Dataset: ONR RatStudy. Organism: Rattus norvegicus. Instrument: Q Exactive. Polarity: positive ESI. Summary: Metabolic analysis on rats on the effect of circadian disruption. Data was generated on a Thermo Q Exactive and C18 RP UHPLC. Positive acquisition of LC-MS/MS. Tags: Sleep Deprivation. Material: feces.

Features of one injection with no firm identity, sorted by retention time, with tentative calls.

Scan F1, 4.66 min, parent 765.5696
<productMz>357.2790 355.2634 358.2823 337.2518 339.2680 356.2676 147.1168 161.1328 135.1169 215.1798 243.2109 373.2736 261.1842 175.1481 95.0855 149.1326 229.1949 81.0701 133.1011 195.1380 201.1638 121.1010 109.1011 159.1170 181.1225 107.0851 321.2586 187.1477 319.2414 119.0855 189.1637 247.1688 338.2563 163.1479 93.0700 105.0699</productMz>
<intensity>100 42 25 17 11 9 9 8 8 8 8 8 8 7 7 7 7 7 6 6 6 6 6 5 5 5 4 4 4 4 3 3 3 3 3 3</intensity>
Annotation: [M+H]+ of C48H76O7; a weak lead is CC(CCC(=O)OC1CCC2(C)C(C1)CC(O)C1C2CCC2(C)C(C(C)CCC(=O)O)CCC12)C1CCC2C3C(=O)CC4CC(O)CCC4(C)C3CCC12C or something close to it. Class: Steroids and steroid derivatives. This scan alone may not settle the call. Confidence 0.51.
Peaks:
- m/z 373.2736 C24H37O3+
- m/z 357.2790 C24H37O2+
- m/z 355.2634 C24H35O2+
- m/z 339.2680 C24H35O+
- m/z 337.2518 C24H33O+
- m/z 321.2586 C24H33+
- m/z 261.1842 C17H25O2+
- m/z 243.2109 C18H27+
- m/z 229.1949 C17H25+
- m/z 215.1798 C16H23+
- m/z 201.1638 C15H21+
- m/z 195.1380 C12H19O2+
- m/z 187.1477 C14H19+
- m/z 181.1225 C11H17O2+
- m/z 175.1481 C13H19+
- m/z 161.1328 C12H17+
- m/z 159.1170 C12H15+
- m/z 149.1326 C11H17+
- m/z 147.1168 C11H15+
- m/z 135.1169 C10H15+
- m/z 133.1011 C10H13+
- m/z 121.1010 C9H13+
- m/z 109.1011 C8H13+
- m/z 107.0851 C8H11+
- m/z 95.0855 C7H11+
- m/z 81.0701 C6H9+
Ranked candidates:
- CC(CCC(=O)OC1CCC2(C)C(C1)CC(O)C1C2CCC2(C)C(C(C)CCC(=O)O)CCC12)C1CCC2C3C(=O)CC4CC(O)CCC4(C)C3CCC12C as [M+H]+ 0.20
- CC(CCC(=O)O)C1CCC2C3C(O)CC4CC(OC(=O)CCC(C)C5CCC6C7C(O)CC8CC(O)CCC8(C)C7CC(O)C56C)CCC4(C)C3CCC12C as [M+H-H2O]+ 0.07
- CC(CCC(=O)OC1CCC2(C)C(CCC3C2CC(O)C2(C)C(C(C)CCC(=O)O)CCC32)C1)C1CCC2C3CCC4CC(O)CCC4(C)C3CC(=O)C12C as [M+H]+ 0.04
- not listed 0.69

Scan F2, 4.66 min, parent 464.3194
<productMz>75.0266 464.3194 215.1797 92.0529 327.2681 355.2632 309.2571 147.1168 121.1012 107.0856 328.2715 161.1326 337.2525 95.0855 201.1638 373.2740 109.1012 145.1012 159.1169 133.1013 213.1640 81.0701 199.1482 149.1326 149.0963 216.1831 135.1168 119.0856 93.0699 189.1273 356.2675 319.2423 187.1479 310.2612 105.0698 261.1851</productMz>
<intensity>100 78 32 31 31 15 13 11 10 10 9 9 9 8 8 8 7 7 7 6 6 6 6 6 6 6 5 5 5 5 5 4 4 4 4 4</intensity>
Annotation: Ion C27H46NO3S+, likely [M+H]+ of C27H45NO3S; structure open. Confidence 0.71.
Peaks:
- m/z 464.3194 precursor
- m/z 373.2740 C24H37O3+
- m/z 355.2632 C24H35O2+
- m/z 337.2525 C24H33O+
- m/z 327.2681 C23H35O+
- m/z 319.2423 C24H31+
- m/z 309.2571 C23H33+
- m/z 215.1797 C16H23+
- m/z 213.1640 C16H21+
- m/z 201.1638 C15H21+
- m/z 199.1482 C15H19+
- m/z 189.1273 C13H17O+
- m/z 161.1326 C12H17+
- m/z 159.1169 C12H15+
- m/z 149.1326 C11H17+
- m/z 149.0963 C10H13O+
- m/z 147.1168 C11H15+
- m/z 145.1012 C11H13+
- m/z 135.1168 C10H15+
- m/z 133.1013 C10H13+
- m/z 121.1012 C9H13+
- m/z 119.0856 C9H11+
- m/z 109.1012 C8H13+
- m/z 107.0856 C8H11+
- m/z 95.0855 C7H11+
- m/z 93.0699 C7H9+
- m/z 92.0529 C3H10NS+
- m/z 81.0701 C6H9+
- m/z 75.0266 C3H7S+
Ranked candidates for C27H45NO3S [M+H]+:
- CSCCNC(=O)CCC(C)C1CCC2C3CCC4CC(O)CCC4(C)C3CC(=O)C12C (in silico) 0.12
- not listed 0.88

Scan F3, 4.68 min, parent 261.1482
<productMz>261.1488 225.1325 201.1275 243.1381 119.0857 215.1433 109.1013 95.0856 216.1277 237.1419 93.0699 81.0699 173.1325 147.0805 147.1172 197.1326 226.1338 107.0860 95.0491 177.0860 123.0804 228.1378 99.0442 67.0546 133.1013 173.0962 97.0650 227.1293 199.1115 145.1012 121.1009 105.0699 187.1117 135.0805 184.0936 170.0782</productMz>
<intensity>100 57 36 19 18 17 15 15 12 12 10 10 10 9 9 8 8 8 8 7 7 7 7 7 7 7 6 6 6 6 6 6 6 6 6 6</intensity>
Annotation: Ion C16H21O3+, likely [M+H]+ of C16H20O3; structure open. Confidence 0.81.
Peaks:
- m/z 261.1488 precursor
- m/z 243.1381 C16H19O2+
- m/z 215.1433 C15H19O+
- m/z 201.1275 C14H17O+
- m/z 199.1115 C14H15O+
- m/z 197.1326 C15H17+
- m/z 187.1117 C13H15O+
- m/z 173.1325 C13H17+
- m/z 173.0962 C12H13O+
- m/z 147.1172 C11H15+
- m/z 147.0805 C10H11O+
- m/z 145.1012 C11H13+
- m/z 135.0805 C9H11O+
- m/z 133.1013 C10H13+
- m/z 123.0804 C8H11O+
- m/z 121.1009 C9H13+
- m/z 119.0857 C9H11+
- m/z 109.1013 C8H13+
- m/z 107.0860 C8H11+
- m/z 105.0699 C8H9+
- m/z 99.0442 C5H7O2+
- m/z 97.0650 C6H9O+
- m/z 95.0856 C7H11+
- m/z 95.0491 C6H7O+
- m/z 93.0699 C7H9+
- m/z 81.0699 C6H9+
- m/z 67.0546 C5H7+

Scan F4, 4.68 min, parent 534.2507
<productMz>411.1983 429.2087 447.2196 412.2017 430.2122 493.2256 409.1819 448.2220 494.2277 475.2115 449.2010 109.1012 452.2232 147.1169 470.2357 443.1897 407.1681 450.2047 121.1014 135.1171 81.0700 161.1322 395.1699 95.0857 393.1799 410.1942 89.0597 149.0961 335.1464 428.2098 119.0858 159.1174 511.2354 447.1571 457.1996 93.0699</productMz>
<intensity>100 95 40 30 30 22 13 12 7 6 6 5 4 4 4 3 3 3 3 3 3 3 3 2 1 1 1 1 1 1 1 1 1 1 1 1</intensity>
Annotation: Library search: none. Ranked ion formulas (unconfirmed): C31H36NO7+ (98% of fragment height).

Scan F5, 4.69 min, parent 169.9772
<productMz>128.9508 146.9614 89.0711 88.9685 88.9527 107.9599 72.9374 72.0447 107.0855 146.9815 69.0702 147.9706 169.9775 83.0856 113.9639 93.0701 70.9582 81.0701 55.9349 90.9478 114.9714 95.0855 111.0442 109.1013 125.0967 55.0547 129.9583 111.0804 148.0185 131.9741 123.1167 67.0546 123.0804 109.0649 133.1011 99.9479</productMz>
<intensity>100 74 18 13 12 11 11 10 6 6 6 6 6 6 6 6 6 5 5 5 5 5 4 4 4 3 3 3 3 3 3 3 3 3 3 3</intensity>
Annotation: Reads as metal adduct ion. Confidence 0.53.

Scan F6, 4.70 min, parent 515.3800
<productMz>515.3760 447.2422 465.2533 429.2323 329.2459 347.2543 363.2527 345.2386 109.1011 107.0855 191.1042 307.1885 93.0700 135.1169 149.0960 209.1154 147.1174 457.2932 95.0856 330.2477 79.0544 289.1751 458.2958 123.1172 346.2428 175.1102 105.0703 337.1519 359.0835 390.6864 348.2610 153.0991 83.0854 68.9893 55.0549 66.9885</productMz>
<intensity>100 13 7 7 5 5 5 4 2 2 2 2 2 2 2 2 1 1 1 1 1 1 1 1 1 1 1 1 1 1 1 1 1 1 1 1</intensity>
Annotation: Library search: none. Formula: undetermined. By mass alone: 147.1174 C11H15+, 135.1169 C10H15+, 123.1172 C9H15+, 109.1011 C8H13+, 107.0855 C8H11+, 105.0703 C8H9+, 95.0856 C7H11+, 93.0700 C7H9+, 83.0854 C6H11+, 79.0544 C6H7+, 55.0549 C4H7+.

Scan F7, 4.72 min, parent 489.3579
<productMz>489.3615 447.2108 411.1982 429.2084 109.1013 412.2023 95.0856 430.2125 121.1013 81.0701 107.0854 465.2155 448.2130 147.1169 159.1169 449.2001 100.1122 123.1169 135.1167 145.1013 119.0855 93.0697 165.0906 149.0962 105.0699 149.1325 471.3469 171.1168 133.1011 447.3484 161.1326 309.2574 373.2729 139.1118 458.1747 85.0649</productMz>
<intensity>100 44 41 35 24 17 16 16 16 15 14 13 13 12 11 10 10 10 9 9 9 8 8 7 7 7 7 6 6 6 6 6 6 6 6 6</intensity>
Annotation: The ion is C30H49O5+. Confidence 0.98.
Peaks:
- m/z 489.3615 precursor
- m/z 471.3469 C30H47O4+
- m/z 447.3484 C28H47O4+
- m/z 373.2729 C24H37O3+
- m/z 309.2574 C23H33+
- m/z 171.1168 C13H15+
- m/z 165.0906 C10H13O2+
- m/z 161.1326 C12H17+
- m/z 159.1169 C12H15+
- m/z 149.1325 C11H17+
- m/z 149.0962 C10H13O+
- m/z 147.1169 C11H15+
- m/z 145.1013 C11H13+
- m/z 139.1118 C9H15O+
- m/z 135.1167 C10H15+
- m/z 133.1011 C10H13+
- m/z 123.1169 C9H15+
- m/z 121.1013 C9H13+
- m/z 119.0855 C9H11+
- m/z 109.1013 C8H13+
- m/z 107.0854 C8H11+
- m/z 105.0699 C8H9+
- m/z 95.0856 C7H11+
- m/z 93.0697 C7H9+
- m/z 85.0649 C5H9O+
- m/z 81.0701 C6H9+

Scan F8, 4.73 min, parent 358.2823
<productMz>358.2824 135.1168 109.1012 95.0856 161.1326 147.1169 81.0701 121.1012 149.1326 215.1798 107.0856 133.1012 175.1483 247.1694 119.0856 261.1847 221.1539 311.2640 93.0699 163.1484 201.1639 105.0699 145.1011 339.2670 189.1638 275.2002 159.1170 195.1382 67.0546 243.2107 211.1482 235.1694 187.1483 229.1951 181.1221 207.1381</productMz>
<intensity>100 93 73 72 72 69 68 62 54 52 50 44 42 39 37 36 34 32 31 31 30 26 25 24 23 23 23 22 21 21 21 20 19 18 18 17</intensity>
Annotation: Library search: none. Formula: undetermined. By mass alone: 163.1484 C12H19+, 161.1326 C12H17+, 149.1326 C11H17+, 147.1169 C11H15+, 145.1011 C11H13+, 135.1168 C10H15+, 133.1012 C10H13+, 121.1012 C9H13+, 119.0856 C9H11+, 109.1012 C8H13+, 107.0856 C8H11+, 105.0699 C8H9+, 95.0856 C7H11+, 93.0699 C7H9+, 81.0701 C6H9+, 67.0546 C5H7+.

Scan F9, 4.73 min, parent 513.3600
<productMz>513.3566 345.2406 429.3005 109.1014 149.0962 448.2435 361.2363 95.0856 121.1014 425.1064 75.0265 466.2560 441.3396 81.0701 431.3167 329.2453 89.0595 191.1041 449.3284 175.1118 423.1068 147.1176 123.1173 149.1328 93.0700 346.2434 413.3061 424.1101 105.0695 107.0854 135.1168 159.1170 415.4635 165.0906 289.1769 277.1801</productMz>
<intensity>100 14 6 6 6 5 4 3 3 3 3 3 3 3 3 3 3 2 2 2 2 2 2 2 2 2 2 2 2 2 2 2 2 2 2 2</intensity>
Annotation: Best ion formula, uncertain: C32H49O5+. Confidence 0.66.
Peaks:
- m/z 513.3566 precursor
- m/z 449.3284 C27H45O5+
- m/z 441.3396 C29H45O3+
- m/z 431.3167 C27H43O4+
- m/z 429.3005 C27H41O4+
- m/z 413.3061 C27H41O3+
- m/z 361.2363 C22H33O4+
- m/z 345.2406 C22H33O3+
- m/z 329.2453 C22H33O2+
- m/z 277.1801 C17H25O3+
- m/z 175.1118 C12H15O+
- m/z 165.0906 C10H13O2+
- m/z 159.1170 C12H15+
- m/z 149.1328 C11H17+
- m/z 149.0962 C10H13O+
- m/z 147.1176 C11H15+
- m/z 135.1168 C10H15+
- m/z 123.1173 C9H15+
- m/z 121.1014 C9H13+
- m/z 109.1014 C8H13+
- m/z 107.0854 C8H11+
- m/z 105.0695 C8H9+
- m/z 95.0856 C7H11+
- m/z 93.0700 C7H9+
- m/z 81.0701 C6H9+

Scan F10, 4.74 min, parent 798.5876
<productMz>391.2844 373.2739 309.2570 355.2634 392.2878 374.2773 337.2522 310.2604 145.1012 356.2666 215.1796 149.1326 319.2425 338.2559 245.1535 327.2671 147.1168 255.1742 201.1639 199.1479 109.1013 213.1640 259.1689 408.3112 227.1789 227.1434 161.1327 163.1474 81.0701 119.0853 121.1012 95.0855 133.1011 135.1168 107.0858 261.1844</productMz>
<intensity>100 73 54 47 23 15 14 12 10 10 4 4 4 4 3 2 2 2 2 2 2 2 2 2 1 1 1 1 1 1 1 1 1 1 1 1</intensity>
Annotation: [2M+NH4]+ of C24H38O4; probably 12-Ketolithocholic acid, CC(CCC(=O)O)C1CCC2C3CCC4CC(O)CCC4(C)C3CC(=O)C12C or a near isomer. This ion alone may not settle the call. Confidence 0.77.
Peaks:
- m/z 391.2844 C24H39O4+
- m/z 373.2739 C24H37O3+
- m/z 355.2634 C24H35O2+
- m/z 337.2522 C24H33O+
- m/z 309.2570 C23H33+
- m/z 215.1796 C16H23+
- m/z 149.1326 C11H17+
- m/z 145.1012 C11H13+

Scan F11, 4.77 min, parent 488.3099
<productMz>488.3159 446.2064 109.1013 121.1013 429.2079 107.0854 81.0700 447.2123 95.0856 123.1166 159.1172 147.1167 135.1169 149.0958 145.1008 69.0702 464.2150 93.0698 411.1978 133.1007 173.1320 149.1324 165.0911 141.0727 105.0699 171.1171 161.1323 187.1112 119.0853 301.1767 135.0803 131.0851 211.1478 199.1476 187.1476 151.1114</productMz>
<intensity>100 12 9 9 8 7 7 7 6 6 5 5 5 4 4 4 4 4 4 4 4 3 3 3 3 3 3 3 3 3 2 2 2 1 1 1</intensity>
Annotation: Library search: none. Formula: undetermined. By mass alone: 171.1171 C13H15+, 161.1323 C12H17+, 159.1172 C12H15+, 149.1324 C11H17+, 147.1167 C11H15+, 145.1008 C11H13+, 135.1169 C10H15+, 133.1007 C10H13+, 131.0851 C10H11+, 123.1166 C9H15+, 121.1013 C9H13+, 119.0853 C9H11+, 109.1013 C8H13+, 107.0854 C8H11+, 105.0699 C8H9+, 95.0856 C7H11+, 93.0698 C7H9+, 81.0700 C6H9+, 69.0702 C5H9+.

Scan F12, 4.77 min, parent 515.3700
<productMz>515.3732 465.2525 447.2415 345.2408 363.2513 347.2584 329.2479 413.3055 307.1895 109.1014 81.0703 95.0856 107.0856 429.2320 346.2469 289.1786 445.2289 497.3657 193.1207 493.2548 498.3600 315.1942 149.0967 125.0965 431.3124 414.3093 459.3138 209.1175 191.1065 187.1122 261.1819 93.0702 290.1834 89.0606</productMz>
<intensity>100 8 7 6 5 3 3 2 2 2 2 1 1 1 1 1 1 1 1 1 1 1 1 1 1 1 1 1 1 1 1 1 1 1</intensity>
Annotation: Best ion formula, uncertain: C32H51O5+. This scan alone may not settle the call. Confidence 0.50.
Peaks:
- m/z 515.3732 precursor
- m/z 497.3657 C32H49O4+
- m/z 459.3138 C28H43O5+
- m/z 413.3055 C27H41O3+
- m/z 363.2513 C22H35O4+
- m/z 347.2584 C22H35O3+
- m/z 345.2408 C22H33O3+
- m/z 329.2479 C22H33O2+
- m/z 315.1942 C20H27O3+
- m/z 307.1895 C18H27O4+
- m/z 289.1786 C18H25O3+
- m/z 209.1175 C12H17O3+
- m/z 191.1065 C12H15O2+
- m/z 187.1122 C13H15O+
- m/z 149.0967 C10H13O+
- m/z 125.0965 C8H13O+
- m/z 109.1014 C8H13+
- m/z 107.0856 C8H11+
- m/z 95.0856 C7H11+
- m/z 93.0702 C7H9+
- m/z 81.0703 C6H9+

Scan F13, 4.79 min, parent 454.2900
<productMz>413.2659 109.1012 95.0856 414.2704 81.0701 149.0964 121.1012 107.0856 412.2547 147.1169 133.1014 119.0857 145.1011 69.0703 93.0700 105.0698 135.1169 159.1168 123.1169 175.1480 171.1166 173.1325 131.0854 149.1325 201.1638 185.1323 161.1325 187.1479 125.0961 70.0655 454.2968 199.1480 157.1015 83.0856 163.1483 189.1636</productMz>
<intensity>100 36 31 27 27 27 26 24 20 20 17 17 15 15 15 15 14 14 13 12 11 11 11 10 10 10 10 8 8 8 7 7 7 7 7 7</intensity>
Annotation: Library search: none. Ranked ion formulas (unconfirmed): C23H40N3O6+ (100% of fragment height). By mass alone: 173.1325 C13H17+, 171.1166 C13H15+, 163.1483 C12H19+, 161.1325 C12H17+, 159.1168 C12H15+, 157.1015 C12H13+, 149.1325 C11H17+, 147.1169 C11H15+, 145.1011 C11H13+, 135.1169 C10H15+, 133.1014 C10H13+, 131.0854 C10H11+, 123.1169 C9H15+, 121.1012 C9H13+, 119.0857 C9H11+, 109.1012 C8H13+, 107.0856 C8H11+, 105.0698 C8H9+, 95.0856 C7H11+, 93.0700 C7H9+, 83.0856 C6H11+, 81.0701 C6H9+, 70.0655 C4H8N+, 69.0703 C5H9+.

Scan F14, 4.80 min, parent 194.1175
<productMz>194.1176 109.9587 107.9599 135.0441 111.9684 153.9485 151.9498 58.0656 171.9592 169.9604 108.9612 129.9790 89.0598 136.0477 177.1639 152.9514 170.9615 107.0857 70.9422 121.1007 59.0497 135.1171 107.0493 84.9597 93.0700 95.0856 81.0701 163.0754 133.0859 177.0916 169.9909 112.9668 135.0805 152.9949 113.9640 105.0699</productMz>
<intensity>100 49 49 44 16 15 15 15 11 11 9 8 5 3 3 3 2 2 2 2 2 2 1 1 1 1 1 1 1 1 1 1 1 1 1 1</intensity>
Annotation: Ion C11H16NO2+, likely [M+H]+ of C11H15NO2; structure open. Some main peaks are unassigned, so the spectrum may be mixed.

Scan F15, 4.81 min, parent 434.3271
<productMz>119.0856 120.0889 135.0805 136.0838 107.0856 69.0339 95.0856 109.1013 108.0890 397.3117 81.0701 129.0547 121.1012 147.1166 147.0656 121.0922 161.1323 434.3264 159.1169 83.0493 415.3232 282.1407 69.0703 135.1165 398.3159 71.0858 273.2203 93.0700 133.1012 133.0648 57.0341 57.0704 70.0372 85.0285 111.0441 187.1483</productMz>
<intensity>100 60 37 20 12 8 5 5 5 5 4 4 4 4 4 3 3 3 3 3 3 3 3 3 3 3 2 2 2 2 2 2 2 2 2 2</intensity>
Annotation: The ion is C26H44NO4+. This scan alone may not settle the call. Confidence 0.95.
Peaks:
- m/z 434.3264 precursor
- m/z 135.0805 C9H11O+
- m/z 119.0856 C9H11+
- m/z 109.1013 C8H13+
- m/z 107.0856 C8H11+
- m/z 95.0856 C7H11+
- m/z 81.0701 C6H9+
- m/z 69.0339 C4H5O+

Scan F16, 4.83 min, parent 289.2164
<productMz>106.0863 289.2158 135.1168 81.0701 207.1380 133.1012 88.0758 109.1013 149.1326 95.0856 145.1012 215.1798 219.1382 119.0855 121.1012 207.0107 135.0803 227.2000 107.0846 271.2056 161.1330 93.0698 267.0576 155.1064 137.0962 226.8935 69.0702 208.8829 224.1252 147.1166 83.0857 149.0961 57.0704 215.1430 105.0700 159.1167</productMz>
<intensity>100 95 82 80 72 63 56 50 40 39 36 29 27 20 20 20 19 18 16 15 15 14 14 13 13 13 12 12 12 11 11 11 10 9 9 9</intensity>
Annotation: The ion is C19H29O2+. Confidence 1.00.
Peaks:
- m/z 289.2158 precursor
- m/z 271.2056 C19H27O+
- m/z 219.1382 C14H19O2+
- m/z 215.1798 C16H23+
- m/z 215.1430 C15H19O+
- m/z 207.1380 C13H19O2+
- m/z 161.1330 C12H17+
- m/z 159.1167 C12H15+
- m/z 155.1064 C9H15O2+
- m/z 149.1326 C11H17+
- m/z 149.0961 C10H13O+
- m/z 147.1166 C11H15+
- m/z 145.1012 C11H13+
- m/z 137.0962 C9H13O+
- m/z 135.1168 C10H15+
- m/z 135.0803 C9H11O+
- m/z 133.1012 C10H13+
- m/z 121.1012 C9H13+
- m/z 119.0855 C9H11+
- m/z 109.1013 C8H13+
- m/z 107.0846 C8H11+
- m/z 105.0700 C8H9+
- m/z 95.0856 C7H11+
- m/z 93.0698 C7H9+
- m/z 83.0857 C6H11+
- m/z 81.0701 C6H9+
- m/z 69.0702 C5H9+
- m/z 57.0704 C4H9+
